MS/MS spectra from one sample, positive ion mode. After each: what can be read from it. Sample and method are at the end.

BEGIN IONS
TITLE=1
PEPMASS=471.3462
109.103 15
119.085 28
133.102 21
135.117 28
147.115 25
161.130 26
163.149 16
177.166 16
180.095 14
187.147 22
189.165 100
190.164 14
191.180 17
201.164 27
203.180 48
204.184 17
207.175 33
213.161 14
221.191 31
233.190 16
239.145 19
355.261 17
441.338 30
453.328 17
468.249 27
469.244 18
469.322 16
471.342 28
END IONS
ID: Ion formula C30H47O4+; adduct and structure open. It comes off at 4.1 min.

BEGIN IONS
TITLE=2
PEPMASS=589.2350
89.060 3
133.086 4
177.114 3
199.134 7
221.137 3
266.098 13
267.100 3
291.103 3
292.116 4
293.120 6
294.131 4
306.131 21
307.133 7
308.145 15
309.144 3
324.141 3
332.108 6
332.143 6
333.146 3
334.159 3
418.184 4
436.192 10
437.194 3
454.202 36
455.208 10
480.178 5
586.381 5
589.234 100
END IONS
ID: Small ions: 133.086 C6H13O3+, 89.060 C4H9O2+. It comes off at 4.1 min.

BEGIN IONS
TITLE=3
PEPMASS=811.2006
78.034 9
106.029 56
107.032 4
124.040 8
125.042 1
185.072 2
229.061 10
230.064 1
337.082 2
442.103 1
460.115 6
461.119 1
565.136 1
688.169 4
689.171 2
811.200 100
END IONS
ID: Likely inositol hexanicotinate, O=C(OC1C(OC(=O)c2cccnc2)C(OC(=O)c2cccnc2)C(OC(=O)c2cccnc2)C(OC(=O)c2cccnc2)C1OC(=O)c1cccnc1)c1cccnc1 (C42H30N6O12, [M+H]+). Class: Carboxylic acids and derivatives. Confidence 0.81. It comes off at 4.2 min.
Candidates for C42H30N6O12 [M+H]+, with the chance of each: inositol hexanicotinate, O=C(OC1C(OC(=O)c2cccnc2)C(OC(=O)c2cccnc2)C(OC(=O)c2cccnc2)C(OC(=O)c2cccnc2)C1OC(=O)c1cccnc1)c1cccnc1: 81%; not listed: 19%
Peaks: 78.034: C5H4N+ from *c1cccnc1; 106.029: C6H4NO+ from *C(=O)c1cccnc1; 124.040: C6H6NO2+ from *OC(=O)c1cccnc1; 229.061: C12H9N2O3+; 460.115: C24H18N3O7+; 688.169: C36H26N5O10+; 811.200: C42H31N6O12+ precursor

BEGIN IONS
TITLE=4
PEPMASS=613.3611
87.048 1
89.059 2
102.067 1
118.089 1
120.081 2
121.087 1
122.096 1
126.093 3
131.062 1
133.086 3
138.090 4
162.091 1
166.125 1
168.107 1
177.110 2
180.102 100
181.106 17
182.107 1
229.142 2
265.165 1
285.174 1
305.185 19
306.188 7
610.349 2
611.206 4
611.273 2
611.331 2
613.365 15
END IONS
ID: Ion formula probably C33H49N4O7+. Class: Tetrapyrroles and derivatives. Confidence 0.70. It comes off at 4.1 min.
Peaks: 180.102: C10H14NO2+; 613.365: C33H49N4O7+ precursor

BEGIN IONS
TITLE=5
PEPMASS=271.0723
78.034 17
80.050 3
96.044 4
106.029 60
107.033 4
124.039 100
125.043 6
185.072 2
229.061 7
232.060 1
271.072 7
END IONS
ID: Small ions: 124.039 C6H6NO2+, 78.034 C5H4N+. Candidate ion formulas, none certain: C14H11N2O4+ (score 0.27, explains 87%); C9H16N2NaO4S+ (score 0.08, explains 77%). It comes off at 4.2 min.

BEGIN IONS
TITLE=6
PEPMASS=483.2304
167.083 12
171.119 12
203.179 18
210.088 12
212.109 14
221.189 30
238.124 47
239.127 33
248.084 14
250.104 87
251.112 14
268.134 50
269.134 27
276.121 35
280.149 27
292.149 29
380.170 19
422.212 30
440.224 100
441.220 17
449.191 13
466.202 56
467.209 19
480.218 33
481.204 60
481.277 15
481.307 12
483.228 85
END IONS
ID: Ion formula C27H32FN2O5+; adduct and structure open. A better scan would help confirm this. It comes off at 4.1 min.

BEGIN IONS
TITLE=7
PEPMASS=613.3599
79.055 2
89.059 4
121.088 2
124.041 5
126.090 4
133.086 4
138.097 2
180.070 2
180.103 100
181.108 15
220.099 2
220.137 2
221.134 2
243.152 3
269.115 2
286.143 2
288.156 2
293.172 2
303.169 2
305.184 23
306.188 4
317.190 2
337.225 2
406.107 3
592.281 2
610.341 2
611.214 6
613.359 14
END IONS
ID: Ion formula probably C33H49N4O7+. Confidence 0.70. It comes off at 4.1 min.
Peaks: 180.103: C10H14NO2+; 613.359: C33H49N4O7+ precursor

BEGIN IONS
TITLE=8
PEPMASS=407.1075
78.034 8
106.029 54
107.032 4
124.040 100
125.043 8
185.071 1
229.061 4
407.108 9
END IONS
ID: Small ions: 124.040 C6H6NO2+, 78.034 C5H4N+. Candidate ion formulas, none certain: C18H19N2O9+ (score 0.09, explains 83%). It comes off at 4.2 min.

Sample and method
Sample origin: Homo sapiens
Instrument: maXis impact HD
Study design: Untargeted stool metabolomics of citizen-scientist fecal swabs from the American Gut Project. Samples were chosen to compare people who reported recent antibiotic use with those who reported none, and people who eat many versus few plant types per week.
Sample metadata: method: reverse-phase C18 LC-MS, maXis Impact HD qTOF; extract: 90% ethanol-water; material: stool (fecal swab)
Dataset: American Gut Phase 1 - Metabolomics
